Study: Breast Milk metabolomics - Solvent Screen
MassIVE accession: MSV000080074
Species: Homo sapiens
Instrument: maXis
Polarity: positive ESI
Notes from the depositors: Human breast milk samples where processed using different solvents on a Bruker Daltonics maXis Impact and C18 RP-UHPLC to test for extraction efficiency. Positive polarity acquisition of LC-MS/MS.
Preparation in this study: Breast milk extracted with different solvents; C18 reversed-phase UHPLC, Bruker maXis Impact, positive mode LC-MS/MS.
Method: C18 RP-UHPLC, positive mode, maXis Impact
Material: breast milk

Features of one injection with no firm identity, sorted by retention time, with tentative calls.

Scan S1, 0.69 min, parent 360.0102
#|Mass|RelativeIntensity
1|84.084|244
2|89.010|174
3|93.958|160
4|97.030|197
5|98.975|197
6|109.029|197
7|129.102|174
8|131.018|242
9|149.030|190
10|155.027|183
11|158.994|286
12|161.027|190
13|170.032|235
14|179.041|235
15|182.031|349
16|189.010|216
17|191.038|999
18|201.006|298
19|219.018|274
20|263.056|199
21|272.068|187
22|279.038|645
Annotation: Fragments with one fitting formula: 97.030 C5H5O2+.

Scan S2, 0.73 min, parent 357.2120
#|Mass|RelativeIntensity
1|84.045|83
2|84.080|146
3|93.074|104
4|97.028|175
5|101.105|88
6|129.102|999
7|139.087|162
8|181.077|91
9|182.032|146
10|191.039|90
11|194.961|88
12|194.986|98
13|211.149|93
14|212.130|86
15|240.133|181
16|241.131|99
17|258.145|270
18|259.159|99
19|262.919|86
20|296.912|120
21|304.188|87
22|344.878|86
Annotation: Fragments with one fitting formula: 84.080 C5H10N+, 84.045 C4H6NO+.

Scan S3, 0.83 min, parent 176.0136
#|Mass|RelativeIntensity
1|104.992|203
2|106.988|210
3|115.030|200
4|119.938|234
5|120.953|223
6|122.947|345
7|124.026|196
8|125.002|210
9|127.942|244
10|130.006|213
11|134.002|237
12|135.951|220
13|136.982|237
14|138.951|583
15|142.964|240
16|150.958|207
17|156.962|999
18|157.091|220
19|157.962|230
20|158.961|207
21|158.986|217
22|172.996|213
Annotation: Neutral losses: NH3 to 158.986, C2H2O to 134.002.

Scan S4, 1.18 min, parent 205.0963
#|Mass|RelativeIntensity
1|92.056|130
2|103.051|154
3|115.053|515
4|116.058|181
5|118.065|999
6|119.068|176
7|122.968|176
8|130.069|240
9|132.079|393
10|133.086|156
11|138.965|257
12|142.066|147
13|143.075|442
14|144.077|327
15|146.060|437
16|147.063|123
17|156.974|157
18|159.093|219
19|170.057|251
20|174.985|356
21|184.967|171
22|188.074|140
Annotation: [M+H]+ of C11H12N2O2; best candidate, uncertain: Tryptophan, NC(Cc1c[nH]c2ccccc12)C(=O)O. Much of the strong signal is not assigned to this ion.

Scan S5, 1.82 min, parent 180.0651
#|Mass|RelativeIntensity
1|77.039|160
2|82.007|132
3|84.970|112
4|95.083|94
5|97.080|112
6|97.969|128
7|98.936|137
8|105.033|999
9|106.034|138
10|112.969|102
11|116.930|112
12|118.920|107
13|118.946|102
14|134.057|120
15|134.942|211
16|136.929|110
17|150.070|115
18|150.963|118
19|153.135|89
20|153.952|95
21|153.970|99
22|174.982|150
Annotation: Ion formula probably C9H10NO3+. Much of the strong signal is not assigned to this ion.

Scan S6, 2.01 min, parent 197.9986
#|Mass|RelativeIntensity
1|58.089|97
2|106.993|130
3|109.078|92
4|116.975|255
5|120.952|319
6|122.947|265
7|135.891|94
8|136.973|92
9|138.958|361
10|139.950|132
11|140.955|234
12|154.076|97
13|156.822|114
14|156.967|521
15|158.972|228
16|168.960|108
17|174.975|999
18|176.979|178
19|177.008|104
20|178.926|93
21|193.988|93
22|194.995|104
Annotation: Unassigned.

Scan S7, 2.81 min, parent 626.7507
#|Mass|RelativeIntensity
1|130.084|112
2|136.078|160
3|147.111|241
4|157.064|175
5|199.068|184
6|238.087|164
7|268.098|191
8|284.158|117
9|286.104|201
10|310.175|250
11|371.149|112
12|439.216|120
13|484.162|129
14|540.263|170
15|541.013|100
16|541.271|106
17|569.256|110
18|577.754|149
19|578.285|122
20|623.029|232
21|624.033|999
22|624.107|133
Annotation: Fragments with one fitting formula: 147.111 C6H15N2O2+.

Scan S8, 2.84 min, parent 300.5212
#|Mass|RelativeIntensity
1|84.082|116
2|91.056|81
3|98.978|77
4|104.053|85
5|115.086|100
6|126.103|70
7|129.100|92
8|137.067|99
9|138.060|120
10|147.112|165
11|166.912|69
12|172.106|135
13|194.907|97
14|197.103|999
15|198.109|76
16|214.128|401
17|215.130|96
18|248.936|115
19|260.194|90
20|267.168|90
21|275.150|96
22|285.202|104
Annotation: Fragments with one fitting formula: 84.082 C5H10N+.

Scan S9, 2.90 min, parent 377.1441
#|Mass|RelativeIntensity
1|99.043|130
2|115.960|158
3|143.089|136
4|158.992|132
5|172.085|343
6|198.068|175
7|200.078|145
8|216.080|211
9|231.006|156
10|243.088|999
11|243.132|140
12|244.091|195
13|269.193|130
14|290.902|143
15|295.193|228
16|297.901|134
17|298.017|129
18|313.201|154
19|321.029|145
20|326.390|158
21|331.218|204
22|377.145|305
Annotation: [M+H]+ of C17H20N4O6; best candidate, uncertain: Riboflavin, Cc1cc2nc3c(=O)[nH]c(=O)nc-3n(CC(O)C(O)C(O)CO)c2cc1C. Much of the strong signal is not assigned to this ion.

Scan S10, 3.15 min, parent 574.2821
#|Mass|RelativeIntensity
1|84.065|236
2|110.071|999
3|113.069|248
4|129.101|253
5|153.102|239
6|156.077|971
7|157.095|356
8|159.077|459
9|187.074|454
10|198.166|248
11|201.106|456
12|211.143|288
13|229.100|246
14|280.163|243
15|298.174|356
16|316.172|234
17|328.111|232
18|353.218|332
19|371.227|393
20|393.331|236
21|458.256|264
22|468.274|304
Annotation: Ion formula probably C23H40N7O10+. This spectrum alone may not be enough to confirm it. Confidence 0.54.

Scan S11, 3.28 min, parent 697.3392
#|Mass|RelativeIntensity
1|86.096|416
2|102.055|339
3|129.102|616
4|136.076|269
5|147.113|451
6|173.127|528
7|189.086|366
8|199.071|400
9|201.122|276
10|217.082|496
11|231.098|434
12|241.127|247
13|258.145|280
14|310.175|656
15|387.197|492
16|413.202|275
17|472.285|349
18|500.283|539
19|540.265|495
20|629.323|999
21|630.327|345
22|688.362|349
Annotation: Fragments with one fitting formula: 102.055 C4H8NO2+, 86.096 C5H12N+. Commonly read as 86.096 (leucine or isoleucine immonium), though other structures fit.

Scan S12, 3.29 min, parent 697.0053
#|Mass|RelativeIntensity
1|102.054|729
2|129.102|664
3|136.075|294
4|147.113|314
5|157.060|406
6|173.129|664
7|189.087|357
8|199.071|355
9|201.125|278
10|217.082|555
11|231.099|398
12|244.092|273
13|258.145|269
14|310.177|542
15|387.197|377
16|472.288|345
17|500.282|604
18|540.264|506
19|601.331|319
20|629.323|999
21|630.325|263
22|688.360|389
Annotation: Fragments with one fitting formula: 102.054 C4H8NO2+.

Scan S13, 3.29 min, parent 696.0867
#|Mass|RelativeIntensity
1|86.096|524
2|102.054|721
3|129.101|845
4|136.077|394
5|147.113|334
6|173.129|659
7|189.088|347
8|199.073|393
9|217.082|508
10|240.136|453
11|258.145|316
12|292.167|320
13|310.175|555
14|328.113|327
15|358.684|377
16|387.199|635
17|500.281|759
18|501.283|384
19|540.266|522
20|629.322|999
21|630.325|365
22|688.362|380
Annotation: Fragments with one fitting formula: 102.054 C4H8NO2+, 86.096 C5H12N+. Commonly read as 86.096 (leucine or isoleucine immonium), though other structures fit.

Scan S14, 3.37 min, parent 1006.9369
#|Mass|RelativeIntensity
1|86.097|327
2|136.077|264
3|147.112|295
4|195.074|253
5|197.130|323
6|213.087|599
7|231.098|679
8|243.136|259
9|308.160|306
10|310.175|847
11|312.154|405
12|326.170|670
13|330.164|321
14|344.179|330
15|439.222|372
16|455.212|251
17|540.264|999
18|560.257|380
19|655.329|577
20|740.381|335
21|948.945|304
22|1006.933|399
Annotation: Fragments with one fitting formula: 86.097 C5H12N+. Commonly read as 86.097 (leucine or isoleucine immonium), though other structures fit.

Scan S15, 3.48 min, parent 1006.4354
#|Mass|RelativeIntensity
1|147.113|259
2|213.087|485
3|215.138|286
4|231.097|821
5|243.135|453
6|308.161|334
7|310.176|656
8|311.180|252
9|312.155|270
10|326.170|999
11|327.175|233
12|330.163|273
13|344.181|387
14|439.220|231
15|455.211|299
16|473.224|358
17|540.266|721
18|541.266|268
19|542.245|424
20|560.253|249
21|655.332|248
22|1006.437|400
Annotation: No confident match or formula.

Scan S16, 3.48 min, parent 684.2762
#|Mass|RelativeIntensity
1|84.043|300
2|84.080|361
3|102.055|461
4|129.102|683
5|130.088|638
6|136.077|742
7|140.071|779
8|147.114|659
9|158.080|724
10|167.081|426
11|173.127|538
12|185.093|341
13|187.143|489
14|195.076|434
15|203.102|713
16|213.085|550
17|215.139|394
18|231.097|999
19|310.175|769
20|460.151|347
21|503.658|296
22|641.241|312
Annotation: Fragments with one fitting formula: 102.055 C4H8NO2+, 84.080 C5H10N+. Commonly read as 84.080 (lysine or pipecolate immonium), though other structures fit.

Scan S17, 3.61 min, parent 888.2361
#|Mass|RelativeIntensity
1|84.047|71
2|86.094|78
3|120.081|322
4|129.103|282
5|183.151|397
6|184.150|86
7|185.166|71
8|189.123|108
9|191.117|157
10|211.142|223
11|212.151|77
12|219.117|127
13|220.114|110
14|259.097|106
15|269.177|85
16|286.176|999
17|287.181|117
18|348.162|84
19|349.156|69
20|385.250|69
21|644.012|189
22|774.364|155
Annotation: Fragments with one fitting formula: 120.081 C8H10N+. Commonly read as 120.081 (phenylalanine immonium), though other structures fit.

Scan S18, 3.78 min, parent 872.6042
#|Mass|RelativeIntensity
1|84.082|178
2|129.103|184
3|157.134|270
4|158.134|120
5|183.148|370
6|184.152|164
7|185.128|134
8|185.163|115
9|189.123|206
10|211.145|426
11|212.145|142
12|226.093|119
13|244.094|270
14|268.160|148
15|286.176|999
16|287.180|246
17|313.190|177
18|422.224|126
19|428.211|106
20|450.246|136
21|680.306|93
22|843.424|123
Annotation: Fragments with one fitting formula: 84.082 C5H10N+. Commonly read as 84.082 (lysine or pipecolate immonium), though other structures fit.

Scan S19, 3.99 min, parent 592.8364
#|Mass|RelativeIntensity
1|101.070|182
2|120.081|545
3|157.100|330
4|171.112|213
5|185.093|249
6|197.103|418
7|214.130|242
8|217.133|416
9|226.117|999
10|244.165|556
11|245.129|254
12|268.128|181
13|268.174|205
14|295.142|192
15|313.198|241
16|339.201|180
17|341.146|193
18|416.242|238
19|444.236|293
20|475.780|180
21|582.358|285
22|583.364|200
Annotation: Fragments with one fitting formula: 101.070 C4H9N2O+.

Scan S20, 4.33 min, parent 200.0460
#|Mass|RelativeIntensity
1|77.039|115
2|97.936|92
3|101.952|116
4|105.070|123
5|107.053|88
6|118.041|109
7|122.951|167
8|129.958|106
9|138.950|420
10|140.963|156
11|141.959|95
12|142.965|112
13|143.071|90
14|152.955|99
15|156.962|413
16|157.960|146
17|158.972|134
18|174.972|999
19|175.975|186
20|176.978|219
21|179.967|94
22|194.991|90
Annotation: Fragments with one fitting formula: 105.070 C8H9+, 77.039 C6H5+.

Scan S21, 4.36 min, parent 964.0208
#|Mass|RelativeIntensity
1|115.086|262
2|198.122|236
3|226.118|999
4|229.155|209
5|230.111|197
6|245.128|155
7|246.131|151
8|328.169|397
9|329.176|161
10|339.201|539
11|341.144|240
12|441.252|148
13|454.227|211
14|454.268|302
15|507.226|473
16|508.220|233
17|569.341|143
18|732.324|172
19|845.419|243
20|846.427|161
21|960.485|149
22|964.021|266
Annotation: Fragments with one fitting formula: 115.086 C5H11N2O+.

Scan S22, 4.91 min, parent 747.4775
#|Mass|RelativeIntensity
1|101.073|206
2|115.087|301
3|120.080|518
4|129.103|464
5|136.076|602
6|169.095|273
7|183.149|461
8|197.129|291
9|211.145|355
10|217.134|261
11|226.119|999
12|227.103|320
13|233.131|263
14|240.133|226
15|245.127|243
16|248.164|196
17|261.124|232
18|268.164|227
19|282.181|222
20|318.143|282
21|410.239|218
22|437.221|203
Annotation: Fragments with one fitting formula: 115.087 C5H11N2O+.
